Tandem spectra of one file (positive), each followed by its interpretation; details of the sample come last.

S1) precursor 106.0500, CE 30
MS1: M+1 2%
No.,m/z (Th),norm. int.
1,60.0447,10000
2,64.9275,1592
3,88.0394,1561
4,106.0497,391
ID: [M+H]+ of C3H7NO3; best candidate, uncertain: SERINE, NC(CO)C(=O)O. Class: Carboxylic acids and derivatives. Confidence 0.62. Retention time: 14.6 min.
Peaks:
- 106.0497: C3H8NO3+ precursor
- 88.0394: C3H6NO2+
- 60.0447: C2H6NO+
Structure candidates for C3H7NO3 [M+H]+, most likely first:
- 0.62 SERINE, NC(CO)C(=O)O
- 0.38 none of these

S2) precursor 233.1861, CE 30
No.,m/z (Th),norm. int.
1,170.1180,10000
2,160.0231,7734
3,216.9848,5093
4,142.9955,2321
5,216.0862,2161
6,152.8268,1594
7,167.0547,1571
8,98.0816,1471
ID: Ion formula probably C11H25N2O3+. Some main peaks are unassigned, so the spectrum may be mixed. The spectrum may be mixed. Retention time: 14.6 min.

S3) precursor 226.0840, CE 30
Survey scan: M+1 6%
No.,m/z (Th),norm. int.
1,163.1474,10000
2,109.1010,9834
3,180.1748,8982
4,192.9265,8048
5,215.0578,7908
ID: Ion formula C9H17KNO3+; adduct and structure open. Another ion of the same compound would help confirm this. Retention time: 14.6 min.

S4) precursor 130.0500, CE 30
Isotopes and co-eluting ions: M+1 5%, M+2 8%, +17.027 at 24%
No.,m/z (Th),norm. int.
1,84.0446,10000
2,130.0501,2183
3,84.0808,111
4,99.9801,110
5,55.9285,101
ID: C5H8NO3+; most likely C5H7NO3 as [M+H]+. No structure assigned. Confidence 0.78. Retention time: 14.6 min.
Peaks:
- 130.0501: C5H8NO3+ precursor
- 84.0446: C4H6NO+
Structure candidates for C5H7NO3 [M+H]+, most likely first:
- 0.11 Pyroglutamic acid, O=C1CCC(C(=O)O)N1
- 0.89 none of these

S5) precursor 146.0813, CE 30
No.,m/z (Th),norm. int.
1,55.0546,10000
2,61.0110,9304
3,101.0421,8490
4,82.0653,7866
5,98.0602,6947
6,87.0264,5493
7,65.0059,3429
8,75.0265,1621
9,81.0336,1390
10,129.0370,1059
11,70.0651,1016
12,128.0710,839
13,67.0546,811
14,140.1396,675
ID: [M+H]+ of C6H11NO3; a weak lead is N-Isobutyrylglycine, CC(C)C(=O)NCC(=O)O or something close to it. The spectrum may be mixed. Retention time: 14.6 min.

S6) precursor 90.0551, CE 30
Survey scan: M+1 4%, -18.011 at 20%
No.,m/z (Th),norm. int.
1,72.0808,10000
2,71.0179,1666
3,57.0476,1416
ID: Ion formula probably C3H8NO2+. Some main peaks are unassigned, so the spectrum may be mixed. Retention time: 14.6 min.

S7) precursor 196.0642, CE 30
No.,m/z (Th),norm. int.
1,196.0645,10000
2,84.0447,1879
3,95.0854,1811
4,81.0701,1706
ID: [M+H]+ of C6H13NO4S, probably MES, O=S(=O)(O)CCN1CCOCC1. This scan alone may not settle the call. Confidence 0.88. The spectrum may be mixed. Retention time: 14.6 min.
Peaks:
- 196.0645: C6H14NO4S+ precursor
- 84.0447: C4H6NO+
- 81.0701: C6H9+
Structure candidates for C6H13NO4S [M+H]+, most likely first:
- 0.88 MES, O=S(=O)(O)CCN1CCOCC1
- 0.12 none of these

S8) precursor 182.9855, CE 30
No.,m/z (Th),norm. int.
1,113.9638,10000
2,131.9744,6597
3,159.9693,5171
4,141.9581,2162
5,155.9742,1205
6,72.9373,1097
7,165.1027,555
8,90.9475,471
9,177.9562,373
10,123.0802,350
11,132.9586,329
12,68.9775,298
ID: Likely inorganic or metal-containing ion. Confidence 0.80. Retention time: 14.6 min.

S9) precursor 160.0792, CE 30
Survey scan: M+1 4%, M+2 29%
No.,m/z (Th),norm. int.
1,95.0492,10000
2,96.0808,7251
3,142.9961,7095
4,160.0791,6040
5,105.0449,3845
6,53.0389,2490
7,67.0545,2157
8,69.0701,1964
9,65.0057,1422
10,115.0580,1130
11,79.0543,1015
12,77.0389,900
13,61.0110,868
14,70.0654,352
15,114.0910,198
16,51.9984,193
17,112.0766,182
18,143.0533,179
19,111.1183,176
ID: [M+H]+ of C7H13NOS; best candidate, uncertain: 6-methylsulfinylhexanenitrile, C[S+]([O-])CCCCCC#N. Confidence 0.52. Retention time: 14.6 min.
Peaks:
- 160.0791: C7H14NOS+ precursor
- 115.0580: C6H11S+
- 96.0808: C6H10N+
- 95.0492: C6H7O+
- 79.0543: C6H7+
- 77.0389: C6H5+
- 69.0701: C5H9+
- 67.0545: C5H7+
- 65.0057: CH5OS+
- 61.0110: C2H5S+
- 53.0389: C4H5+
Structure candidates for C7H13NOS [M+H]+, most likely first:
- 0.52 6-methylsulfinylhexanenitrile, C[S+]([O-])CCCCCC#N
- 0.07 6-(methylthio)hexanenitrile oxide, CSCCCCCC#[N+][O-]
- 0.41 none of these

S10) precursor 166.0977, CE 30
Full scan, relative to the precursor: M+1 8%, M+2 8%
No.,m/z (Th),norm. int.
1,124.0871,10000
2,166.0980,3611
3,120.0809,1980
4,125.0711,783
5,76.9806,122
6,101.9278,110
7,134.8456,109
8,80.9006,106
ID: C8H12N3O+; most likely C8H11N3O as [M+H]+. No structure assigned. Confidence 0.86. Retention time: 14.6 min.
Peaks:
- 166.0980: C8H12N3O+ precursor
- 125.0711: C6H9N2O+
- 124.0871: C6H10N3+

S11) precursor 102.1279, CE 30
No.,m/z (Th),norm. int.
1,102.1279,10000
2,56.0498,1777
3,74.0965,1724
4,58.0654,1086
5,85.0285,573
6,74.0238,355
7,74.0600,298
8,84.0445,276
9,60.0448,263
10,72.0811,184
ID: Ion formula C6H16N+; adduct and structure open. The spectrum may be mixed. Retention time: 14.6 min.

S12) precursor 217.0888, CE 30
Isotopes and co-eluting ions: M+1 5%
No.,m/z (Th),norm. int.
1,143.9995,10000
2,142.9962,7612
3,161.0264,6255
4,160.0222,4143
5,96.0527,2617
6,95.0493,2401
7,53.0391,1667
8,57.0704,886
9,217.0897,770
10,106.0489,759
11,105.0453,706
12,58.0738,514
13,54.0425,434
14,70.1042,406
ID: Reads as magnesium adduct ion (MgC4H16N3O4Na+). Confidence 0.55. Retention time: 14.6 min.

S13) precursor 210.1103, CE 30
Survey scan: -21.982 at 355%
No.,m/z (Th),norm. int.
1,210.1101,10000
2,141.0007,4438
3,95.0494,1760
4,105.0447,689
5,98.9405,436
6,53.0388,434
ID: Ion formula C9H17NNaO3+; adduct and structure open. Another ion of the same compound would help confirm this. Retention time: 14.7 min.

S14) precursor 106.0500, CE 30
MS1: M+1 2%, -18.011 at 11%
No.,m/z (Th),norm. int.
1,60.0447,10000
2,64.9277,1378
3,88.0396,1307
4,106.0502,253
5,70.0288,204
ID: [M+H]+ of C3H7NO3; best candidate, uncertain: SERINE, NC(CO)C(=O)O. Class: Carboxylic acids and derivatives. Confidence 0.62. Retention time: 14.7 min.
Peaks:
- 106.0502: C3H8NO3+ precursor
- 88.0396: C3H6NO2+
- 60.0447: C2H6NO+
Structure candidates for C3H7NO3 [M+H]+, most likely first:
- 0.62 SERINE, NC(CO)C(=O)O
- 0.38 none of these

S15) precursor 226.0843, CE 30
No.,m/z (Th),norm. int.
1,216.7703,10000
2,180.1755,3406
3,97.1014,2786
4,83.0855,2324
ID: Ion formula C9H17KNO3+; adduct and structure open. Another ion of the same compound would help confirm this. Retention time: 14.7 min.

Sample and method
Source: Arabidopsis thaliana
Mass spectrometer: Thermo Q Exactive HF hybrid Orbitrap
Method: HILIC amide, positive mode
Material: plant tissue
Study: Arabidopsis Nit1 knockout metabolomics
Repository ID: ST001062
